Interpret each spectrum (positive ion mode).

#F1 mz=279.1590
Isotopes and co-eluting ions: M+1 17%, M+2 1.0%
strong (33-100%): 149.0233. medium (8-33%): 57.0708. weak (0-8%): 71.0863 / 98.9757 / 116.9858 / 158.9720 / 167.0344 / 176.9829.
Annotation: Tentatively MEHP, CCCCC(CC)COC(=O)c1ccccc1C(=O)O (C16H22O4, [M+H]+). Eluted at 230 s. Collision energy 30.
Fragment ions: 167.0344 = C8H7O4+ loss of C8H16; 149.0233 = C8H5O3+ loss of C8H18O; 71.0863 = C5H11+; 57.0708 = C4H9+
Structure candidates for C16H22O4 [M+H]+, most likely first: MEHP, CCCCC(CC)COC(=O)c1ccccc1C(=O)O: 0.55; Dibutyl phthalate, CCCCOC(=O)c1ccccc1C(=O)OCCCC: 0.08; Octyl hydrogen phthalate, CCCCCCCCOC(=O)c1ccccc1C(=O)O: 0.06; Diisobutyl phthalate, CC(C)COC(=O)c1ccccc1C(=O)OCC(C)C: 0.04; something else: 0.27

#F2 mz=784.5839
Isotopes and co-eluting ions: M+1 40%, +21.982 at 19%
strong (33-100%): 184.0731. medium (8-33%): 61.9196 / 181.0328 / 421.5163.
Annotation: C44H83NO8P+; most likely C44H82NO8P as [M+H]+. No structure assigned. Likely class: Glycerophospholipids. Eluted at 231 s. Collision energy 30.
Fragment ions: 184.0731 = C5H15NO4P+

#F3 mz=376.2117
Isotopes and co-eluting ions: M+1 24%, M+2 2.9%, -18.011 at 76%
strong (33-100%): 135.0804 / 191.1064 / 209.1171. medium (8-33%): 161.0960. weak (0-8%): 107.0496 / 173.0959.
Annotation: Likely Bisphenol A (2,3-dihydroxypropyl) glycidyl ether, CC(C)(c1ccc(OCC(O)CO)cc1)c1ccc(OCC2CO2)cc1 (C21H26O5, [M+NH4]+). Likely class: Benzene and substituted derivatives. Eluted at 231 s. Collision energy 30.
Fragment ions: 209.1171 = C12H17O3+ (*C(C)(C)c1ccc(OCC(O)CO)cc1); 191.1064 = C12H15O2+ (*C(C)(C)c1ccc(OCC2CO2)cc1); 173.0959 = C12H13O+; 161.0960 = C11H13O+; 135.0804 = C9H11O+
Structure candidates for C21H26O5 [M+NH4]+, most likely first: Bisphenol A (2,3-dihydroxypropyl) glycidyl ether, CC(C)(c1ccc(OCC(O)CO)cc1)c1ccc(OCC2CO2)cc1: 0.88; something else: 0.12

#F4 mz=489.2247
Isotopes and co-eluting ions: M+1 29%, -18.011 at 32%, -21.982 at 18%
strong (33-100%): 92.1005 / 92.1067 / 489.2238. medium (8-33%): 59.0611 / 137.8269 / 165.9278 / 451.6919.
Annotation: Composition C28H34NaO6+; not identified further. Another ion of the same compound would help confirm this. Some main peaks are unassigned, so the spectrum may be mixed. Eluted at 231 s. Collision energy 30.

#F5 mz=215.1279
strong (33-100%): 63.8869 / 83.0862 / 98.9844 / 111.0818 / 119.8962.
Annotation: Best ion formula, uncertain: C11H19O4+. This scan alone may not settle the call. Some main peaks are unassigned, so the spectrum may be mixed. The spectrum may be mixed. Eluted at 231 s. Collision energy 30.

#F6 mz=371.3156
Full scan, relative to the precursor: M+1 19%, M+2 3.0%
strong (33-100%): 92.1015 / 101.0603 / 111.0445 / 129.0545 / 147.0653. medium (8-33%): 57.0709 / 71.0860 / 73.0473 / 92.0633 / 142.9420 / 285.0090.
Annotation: Likely Di(2-ethylhexyl) adipate, CCCCC(CC)COC(=O)CCCCC(=O)OCC(CC)CCCC (C22H42O4, [M+H]+). Eluted at 229 s. Collision energy 30.
Fragment ions: 147.0653 = C6H11O4+; 129.0545 = C6H9O3+; 111.0445 = C6H7O2+; 101.0603 = C5H9O2+; 92.0633 = C7H8+•; 71.0860 = C5H11+; 57.0709 = C4H9+ (*CCCC)
Structure candidates for C22H42O4 [M+H]+, most likely first: Di(2-ethylhexyl) adipate, CCCCC(CC)COC(=O)CCCCC(=O)OCC(CC)CCCC: 0.85; something else: 0.15

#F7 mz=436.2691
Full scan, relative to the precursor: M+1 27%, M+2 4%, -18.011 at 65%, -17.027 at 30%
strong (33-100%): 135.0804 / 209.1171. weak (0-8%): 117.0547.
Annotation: Likely CC(C)OCC(O)COc1ccc(C(C)(C)c2ccc(OCC(O)CO)cc2)cc1 (C24H34O6, [M+NH4]+). Eluted at 229 s. Collision energy 30.
Fragment ions: 209.1171 = C12H17O3+; 135.0804 = C9H11O+; 117.0547 = C5H9O3+
Structure candidates for C24H34O6 [M+NH4]+, most likely first: CC(C)OCC(O)COc1ccc(C(C)(C)c2ccc(OCC(O)CO)cc2)cc1: 0.78; something else: 0.22

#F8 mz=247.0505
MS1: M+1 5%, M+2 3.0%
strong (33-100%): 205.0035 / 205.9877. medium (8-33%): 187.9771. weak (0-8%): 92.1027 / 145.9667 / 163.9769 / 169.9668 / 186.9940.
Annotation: Likely inorganic or metal-containing ion. Eluted at 230 s. Collision energy 30.

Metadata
Organism: Homo sapiens
Acquired on: Thermo Q Exactive Orbitrap
Study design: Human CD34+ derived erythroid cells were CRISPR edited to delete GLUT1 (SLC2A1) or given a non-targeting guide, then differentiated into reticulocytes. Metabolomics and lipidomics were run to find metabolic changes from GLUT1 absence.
Material: cultured CD34+-derived reticulocytes
Extract: MeOH:MeCN:H2O (5:3:2)
Method: lipidomics, positive mode
Title: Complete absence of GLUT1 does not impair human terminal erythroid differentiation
